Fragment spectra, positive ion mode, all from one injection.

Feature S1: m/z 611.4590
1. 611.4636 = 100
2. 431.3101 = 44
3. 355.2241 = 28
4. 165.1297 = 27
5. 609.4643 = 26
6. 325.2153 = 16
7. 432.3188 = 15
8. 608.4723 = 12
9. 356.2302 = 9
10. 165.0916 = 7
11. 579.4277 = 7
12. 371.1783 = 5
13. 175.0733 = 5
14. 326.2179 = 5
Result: C37H64NaO5+; most likely C37H64O5 as [M+Na]+. No structure assigned. This scan alone may not settle the call. Elutes at 557 s.
Annotated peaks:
  611.4636: C37H64NaO5+ precursor
  431.3101: C25H44NaO4+
  355.2241: C21H32NaO3+
  175.0733: C9H12NaO2+
  165.0916: C10H13O2+

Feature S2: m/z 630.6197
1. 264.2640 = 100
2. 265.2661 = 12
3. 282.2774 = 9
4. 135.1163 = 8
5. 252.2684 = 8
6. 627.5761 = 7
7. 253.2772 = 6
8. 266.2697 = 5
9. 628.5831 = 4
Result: Tentative composition C42H80NO2+. Another ion of the same compound would help confirm this. Much of the strong signal is not assigned to this ion. Elutes at 689 s.

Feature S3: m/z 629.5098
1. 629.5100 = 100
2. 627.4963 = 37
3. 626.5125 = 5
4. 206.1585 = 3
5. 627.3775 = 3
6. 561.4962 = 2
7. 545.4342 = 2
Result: Formula candidates: C35H69N2O7+ 0.08. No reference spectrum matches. Elutes at 608 s.

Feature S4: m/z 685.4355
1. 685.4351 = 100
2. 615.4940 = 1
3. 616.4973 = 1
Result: The ion is C42H63NaO4P+. Another ion of the same compound would help confirm this. Elutes at 587 s.

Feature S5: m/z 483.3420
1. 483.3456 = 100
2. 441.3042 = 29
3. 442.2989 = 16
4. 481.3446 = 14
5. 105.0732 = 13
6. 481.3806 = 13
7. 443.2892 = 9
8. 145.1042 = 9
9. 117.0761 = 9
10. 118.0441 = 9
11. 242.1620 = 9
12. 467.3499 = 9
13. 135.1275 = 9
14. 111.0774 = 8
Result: Tentative composition C26H47N2O6+. Another ion of the same compound would help confirm this. Elutes at 518 s.

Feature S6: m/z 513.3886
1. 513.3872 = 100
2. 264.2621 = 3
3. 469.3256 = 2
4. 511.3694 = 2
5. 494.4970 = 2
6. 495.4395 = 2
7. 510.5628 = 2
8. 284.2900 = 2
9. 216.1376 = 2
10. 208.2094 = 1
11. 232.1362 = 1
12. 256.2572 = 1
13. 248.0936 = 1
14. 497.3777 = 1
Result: Tentative composition C28H53N2O6+. This scan alone may not settle the call. Elutes at 542 s.

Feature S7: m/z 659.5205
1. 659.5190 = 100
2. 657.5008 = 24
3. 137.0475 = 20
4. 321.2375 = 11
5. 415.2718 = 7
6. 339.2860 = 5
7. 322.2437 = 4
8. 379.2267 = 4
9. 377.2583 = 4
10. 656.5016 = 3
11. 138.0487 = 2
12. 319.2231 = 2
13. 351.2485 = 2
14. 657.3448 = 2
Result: The ion is C39H72NaO6+. This scan alone may not settle the call. Elutes at 553 s.

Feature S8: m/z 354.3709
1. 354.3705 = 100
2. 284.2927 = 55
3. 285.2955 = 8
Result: C23H48NO+; most likely C23H47NO as [M+H]+. No structure assigned. Likely class: Fatty Acyls. Elutes at 509 s.
Annotated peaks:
  354.3705: C23H48NO+ precursor
  284.2927: C18H38NO+ (loss of C5H10)
Chance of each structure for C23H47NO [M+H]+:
  amylamine-C18:0, CCCCCCCCCCCCCCCCCC(=O)NCCCCC (0.30)
  N-(3-methylbutyl)octadecanamide, CCCCCCCCCCCCCCCCCC(=O)NCCC(C)C (0.14)
  CCCCCNC(=O)CCCCCCCCCCCCCCC(C)C (in silico) (0.05)
  CCCCCCCCCCCCCCCCCC(=O)NCC(C)CC (in silico) (0.04)
  something else (0.47)

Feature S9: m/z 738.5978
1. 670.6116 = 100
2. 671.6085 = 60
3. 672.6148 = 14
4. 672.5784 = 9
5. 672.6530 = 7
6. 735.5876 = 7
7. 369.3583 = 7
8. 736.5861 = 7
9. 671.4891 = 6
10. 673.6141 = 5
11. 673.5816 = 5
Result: Formula candidates: C47H80NO5+ 0.11. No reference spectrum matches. Elutes at 686 s.

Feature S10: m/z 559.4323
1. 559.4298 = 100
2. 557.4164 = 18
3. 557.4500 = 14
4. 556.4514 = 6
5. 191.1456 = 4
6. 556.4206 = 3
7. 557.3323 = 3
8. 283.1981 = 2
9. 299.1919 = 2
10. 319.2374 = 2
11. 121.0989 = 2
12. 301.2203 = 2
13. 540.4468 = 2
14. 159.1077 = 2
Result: Tentative composition C33H60NaO5+. This scan alone may not settle the call. Elutes at 548 s.

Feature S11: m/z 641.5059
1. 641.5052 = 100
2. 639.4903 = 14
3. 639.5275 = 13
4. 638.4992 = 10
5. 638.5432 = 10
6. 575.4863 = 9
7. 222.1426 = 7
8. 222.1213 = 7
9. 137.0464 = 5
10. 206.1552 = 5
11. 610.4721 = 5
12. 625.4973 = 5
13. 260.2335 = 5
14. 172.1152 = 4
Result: No formula scored well. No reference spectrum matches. Elutes at 614 s.

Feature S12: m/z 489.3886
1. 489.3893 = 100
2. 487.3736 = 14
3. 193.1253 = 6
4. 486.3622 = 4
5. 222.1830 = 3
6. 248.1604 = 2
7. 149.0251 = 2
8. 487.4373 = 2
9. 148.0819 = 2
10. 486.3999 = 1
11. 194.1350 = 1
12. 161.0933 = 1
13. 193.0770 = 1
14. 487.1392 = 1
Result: No formula scored well. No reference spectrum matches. Elutes at 530 s.

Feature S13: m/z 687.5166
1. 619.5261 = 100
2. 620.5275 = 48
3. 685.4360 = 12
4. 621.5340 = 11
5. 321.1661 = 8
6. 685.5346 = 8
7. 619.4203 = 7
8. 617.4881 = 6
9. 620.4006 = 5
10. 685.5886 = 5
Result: Reads as inorganic or metal-containing ion. Elutes at 649 s.

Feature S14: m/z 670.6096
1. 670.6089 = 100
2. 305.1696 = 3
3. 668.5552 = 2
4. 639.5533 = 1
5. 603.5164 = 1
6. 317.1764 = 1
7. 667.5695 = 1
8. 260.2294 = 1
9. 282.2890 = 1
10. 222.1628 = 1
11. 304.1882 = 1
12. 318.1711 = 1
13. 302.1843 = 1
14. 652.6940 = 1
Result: Tentative composition C44H80NO3+. This scan alone may not settle the call. Elutes at 687 s.

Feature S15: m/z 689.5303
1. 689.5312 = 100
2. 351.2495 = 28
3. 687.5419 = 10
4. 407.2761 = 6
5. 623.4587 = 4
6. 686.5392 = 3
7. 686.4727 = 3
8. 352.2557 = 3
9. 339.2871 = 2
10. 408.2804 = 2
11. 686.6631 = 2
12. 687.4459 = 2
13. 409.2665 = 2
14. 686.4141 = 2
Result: Tentative composition C40H74NaO7+. Elutes at 554 s.
Annotated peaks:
  689.5312: C40H74NaO7+ precursor
  351.2495: C19H36NaO4+

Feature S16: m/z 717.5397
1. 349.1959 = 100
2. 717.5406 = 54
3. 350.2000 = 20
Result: C45H74NaO5+; most likely C45H74O5 as [M+Na]+. No structure assigned. Elutes at 717 s.

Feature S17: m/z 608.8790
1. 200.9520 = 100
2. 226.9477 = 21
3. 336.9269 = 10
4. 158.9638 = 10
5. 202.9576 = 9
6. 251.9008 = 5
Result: Reads as inorganic or metal-containing ion. Elutes at 739 s.

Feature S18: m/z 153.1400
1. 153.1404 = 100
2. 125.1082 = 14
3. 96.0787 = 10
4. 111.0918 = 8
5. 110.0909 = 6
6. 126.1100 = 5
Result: The ion is C9H17N2+. Likely class: Azepanes. This scan alone may not settle the call. Elutes at 677 s.
Annotated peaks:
  153.1404: C9H17N2+ precursor
  125.1082: C7H13N2+ (loss of C2H4)
  111.0918: C6H11N2+ (loss of C3H6)

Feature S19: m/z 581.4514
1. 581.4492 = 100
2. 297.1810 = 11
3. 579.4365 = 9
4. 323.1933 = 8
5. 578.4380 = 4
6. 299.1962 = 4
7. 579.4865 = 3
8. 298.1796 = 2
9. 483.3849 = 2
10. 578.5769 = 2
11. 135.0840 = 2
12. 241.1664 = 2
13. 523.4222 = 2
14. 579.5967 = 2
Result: The ion is C36H62NaO4+. This scan alone may not settle the call. Elutes at 556 s.

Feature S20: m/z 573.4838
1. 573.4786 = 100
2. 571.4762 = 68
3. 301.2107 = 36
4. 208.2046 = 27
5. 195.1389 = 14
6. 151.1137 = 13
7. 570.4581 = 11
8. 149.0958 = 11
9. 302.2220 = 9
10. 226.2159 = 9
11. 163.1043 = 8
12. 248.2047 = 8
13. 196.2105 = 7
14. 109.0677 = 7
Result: Low-mass fragments fit 151.1137 C10H15O+. No formula scored well. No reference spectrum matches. Elutes at 598 s.

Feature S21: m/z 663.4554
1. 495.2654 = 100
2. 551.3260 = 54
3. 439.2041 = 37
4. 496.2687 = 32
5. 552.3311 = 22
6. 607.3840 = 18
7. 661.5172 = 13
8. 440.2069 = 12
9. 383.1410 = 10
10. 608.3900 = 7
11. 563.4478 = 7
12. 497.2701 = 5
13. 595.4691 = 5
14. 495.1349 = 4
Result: Likely Tris(2,4-di-tert-butylphenyl)phosphate, CC(C)(C)c1ccc(OP(=O)(Oc2ccc(C(C)(C)C)cc2C(C)(C)C)Oc2ccc(C(C)(C)C)cc2C(C)(C)C)c(C(C)(C)C)c1 (C42H63O4P, [M+H]+). Likely class: Organic phosphoric acids and derivatives. Elutes at 589 s.
Annotated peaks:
  551.3260: C34H48O4P+
  495.2654: C30H40O4P+
  439.2041: C26H32O4P+
  383.1410: C22H24O4P+
Chance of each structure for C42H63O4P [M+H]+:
  Tris(2,4-di-tert-butylphenyl)phosphate, CC(C)(C)c1ccc(OP(=O)(Oc2ccc(C(C)(C)C)cc2C(C)(C)C)Oc2ccc(C(C)(C)C)cc2C(C)(C)C)c(C(C)(C)C)c1 (0.81)
  something else (0.19)

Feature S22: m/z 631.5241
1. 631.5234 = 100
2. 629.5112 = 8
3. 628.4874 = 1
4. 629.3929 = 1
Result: Reads as inorganic or metal-containing ion. This scan alone may not settle the call. Elutes at 610 s.

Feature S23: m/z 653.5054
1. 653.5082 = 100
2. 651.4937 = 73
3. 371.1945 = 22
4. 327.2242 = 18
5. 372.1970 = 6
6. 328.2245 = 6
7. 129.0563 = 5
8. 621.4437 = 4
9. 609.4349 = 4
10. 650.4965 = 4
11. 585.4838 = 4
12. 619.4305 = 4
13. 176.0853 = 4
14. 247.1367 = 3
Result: Tentative composition C40H70NaO5+. Another ion of the same compound would help confirm this. Elutes at 562 s.

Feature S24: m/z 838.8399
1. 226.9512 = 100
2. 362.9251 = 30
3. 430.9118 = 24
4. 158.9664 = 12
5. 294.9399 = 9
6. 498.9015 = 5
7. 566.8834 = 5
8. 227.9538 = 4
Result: Probably not a sample metabolite as such: salt cluster ion, C12H8O20F6Na11+. Elutes at 732 s.

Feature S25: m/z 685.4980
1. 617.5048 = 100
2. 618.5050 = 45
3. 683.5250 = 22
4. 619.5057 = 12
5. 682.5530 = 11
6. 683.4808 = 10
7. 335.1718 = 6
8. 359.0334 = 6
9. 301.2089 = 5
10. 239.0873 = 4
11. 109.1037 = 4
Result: Reads as siloxane background ion. This scan alone may not settle the call. Elutes at 620 s.

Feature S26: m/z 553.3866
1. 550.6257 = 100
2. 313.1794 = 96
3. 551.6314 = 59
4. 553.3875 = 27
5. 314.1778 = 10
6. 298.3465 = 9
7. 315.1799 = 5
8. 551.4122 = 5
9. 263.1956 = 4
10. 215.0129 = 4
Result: The ion is C30H58NaO5S+. Another ion of the same compound would help confirm this. Much of the strong signal is not assigned to this ion. Elutes at 532 s.

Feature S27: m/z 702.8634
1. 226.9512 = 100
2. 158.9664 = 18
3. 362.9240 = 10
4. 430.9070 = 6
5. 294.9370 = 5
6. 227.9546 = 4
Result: Probably not a sample metabolite as such: salt cluster ion, C7H14O21P2Na9+. This scan alone may not settle the call. Elutes at 732 s.

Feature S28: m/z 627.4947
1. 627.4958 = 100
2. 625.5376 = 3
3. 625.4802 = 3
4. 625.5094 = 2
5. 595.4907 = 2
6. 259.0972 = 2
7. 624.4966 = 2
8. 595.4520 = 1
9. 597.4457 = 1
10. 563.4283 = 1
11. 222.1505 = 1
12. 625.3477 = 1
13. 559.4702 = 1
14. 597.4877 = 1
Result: Tentative composition C38H68NaO5+. This scan alone may not settle the call. Elutes at 597 s.

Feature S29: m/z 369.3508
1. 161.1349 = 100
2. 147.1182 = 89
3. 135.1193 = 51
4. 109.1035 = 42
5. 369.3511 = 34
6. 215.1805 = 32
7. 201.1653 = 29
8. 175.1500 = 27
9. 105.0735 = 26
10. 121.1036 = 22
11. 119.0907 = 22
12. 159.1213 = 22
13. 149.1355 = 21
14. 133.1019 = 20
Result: The ion is C27H45+. Much of the strong signal is not assigned to this ion. Elutes at 552 s.

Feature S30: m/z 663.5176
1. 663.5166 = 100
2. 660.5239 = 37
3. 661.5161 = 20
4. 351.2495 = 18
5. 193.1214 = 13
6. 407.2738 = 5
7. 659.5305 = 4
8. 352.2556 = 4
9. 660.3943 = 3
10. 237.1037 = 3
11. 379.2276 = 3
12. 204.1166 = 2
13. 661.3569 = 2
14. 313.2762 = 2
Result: Tentative composition C38H72NaO7+. This scan alone may not settle the call. Elutes at 550 s.

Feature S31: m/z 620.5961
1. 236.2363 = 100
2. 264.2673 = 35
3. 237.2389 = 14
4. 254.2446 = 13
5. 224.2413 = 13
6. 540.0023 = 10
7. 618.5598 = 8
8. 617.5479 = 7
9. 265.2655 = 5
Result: A weak lead: Cer 40:2;O2, C40H77NO3, [M+H]+. Elutes at 644 s.
Annotated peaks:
  264.2673: C18H34N+
  236.2363: C16H30N+

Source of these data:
Source given for the study: animalia
MS platform: maXis
Preparation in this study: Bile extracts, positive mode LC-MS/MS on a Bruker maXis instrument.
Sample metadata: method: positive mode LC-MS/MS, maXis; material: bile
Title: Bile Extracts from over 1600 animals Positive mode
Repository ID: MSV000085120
